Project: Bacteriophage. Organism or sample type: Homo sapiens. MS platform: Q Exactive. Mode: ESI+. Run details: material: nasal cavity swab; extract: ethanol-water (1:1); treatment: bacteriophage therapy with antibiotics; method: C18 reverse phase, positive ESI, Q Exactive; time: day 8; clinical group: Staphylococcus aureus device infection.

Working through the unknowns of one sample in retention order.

{"spectrum_id": "S1", "prec_mz": 381.1157, "charge_state": "1+", "rt_seconds": 160, "mz": [82.970, 152.092, 233.078, 233.117, 267.156, 321.093, 338.182, 381.115], "intensity": [378, 317, 5119, 550, 486, 694, 375, 10000], "label": ["", "", "C11H14NaO4+", "C14H17O3+", "", "", "", "precursor"]}
Assignment: Best ion formula, uncertain: C16H22NaO9+.
Chance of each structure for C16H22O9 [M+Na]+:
  0.14 CC(=O)OCC1OC(CC=O)C(CC=O)C(OC(C)=O)C1OC(C)=O
  0.86 not listed

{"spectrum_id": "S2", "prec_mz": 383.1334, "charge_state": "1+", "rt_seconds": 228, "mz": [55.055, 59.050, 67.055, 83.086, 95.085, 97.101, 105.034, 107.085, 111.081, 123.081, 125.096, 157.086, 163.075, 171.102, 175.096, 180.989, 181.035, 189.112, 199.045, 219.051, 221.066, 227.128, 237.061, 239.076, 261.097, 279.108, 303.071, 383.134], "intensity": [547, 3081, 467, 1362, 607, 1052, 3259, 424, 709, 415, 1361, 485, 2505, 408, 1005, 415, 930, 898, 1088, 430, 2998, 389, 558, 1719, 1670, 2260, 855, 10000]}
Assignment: Formula candidates: C18H23O9+, score 0.89. The first would be C18H22O9 as [M+H]+. Assuming C18H23O9+: assigned ions: 303.071 C12H15O9+, 279.108 C11H19O8+, 261.097 C11H17O7+, 239.076 C8H15O8+, 237.061 C8H13O8+, 227.128 C12H19O4+, 221.066 C8H13O7+, 219.051 C8H11O7+, 199.045 C5H11O8+, 189.112 C9H17O4+, 181.035 C5H9O7+, 175.096 C8H15O4+, 171.102 C9H15O3+, 163.075 C10H11O2+, 157.086 C8H13O3+, 125.096 C8H13O+, 123.081 C8H11O+, 111.081 C7H11O+, 107.085 C8H11+, 105.034 C7H5O+, 97.101 C7H13+, 95.085 C7H11+, 83.086 C6H11+, 67.055 C5H7+, 59.050 C3H7O+, 55.055 C4H7+.

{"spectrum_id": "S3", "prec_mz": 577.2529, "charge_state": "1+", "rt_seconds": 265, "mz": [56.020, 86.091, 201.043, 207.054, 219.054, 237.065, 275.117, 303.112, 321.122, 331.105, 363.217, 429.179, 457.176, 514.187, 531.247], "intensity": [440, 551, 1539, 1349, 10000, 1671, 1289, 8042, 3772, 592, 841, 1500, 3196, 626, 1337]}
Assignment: Neutral losses: CH2O2 to 531.247. Formula candidates: C32H37N2O8+, score 0.27.

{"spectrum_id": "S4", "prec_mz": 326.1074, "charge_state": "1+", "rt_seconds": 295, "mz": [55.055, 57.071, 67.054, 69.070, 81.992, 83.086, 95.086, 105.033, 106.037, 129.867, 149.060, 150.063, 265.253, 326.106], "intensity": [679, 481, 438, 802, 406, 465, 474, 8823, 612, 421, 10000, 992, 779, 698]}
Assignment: Formula candidates: C11H20NO10+, score 0.80. The first would be C11H19NO10 as [M+H]+. Assuming C11H20NO10+: fragments: 149.060 C9H9O2+, 105.033 C7H5O+, 95.086 C7H11+, 83.086 C6H11+, 81.992 C3NO2+, 69.070 C5H9+, 67.054 C5H7+, 57.071 C4H9+, 55.055 C4H7+.
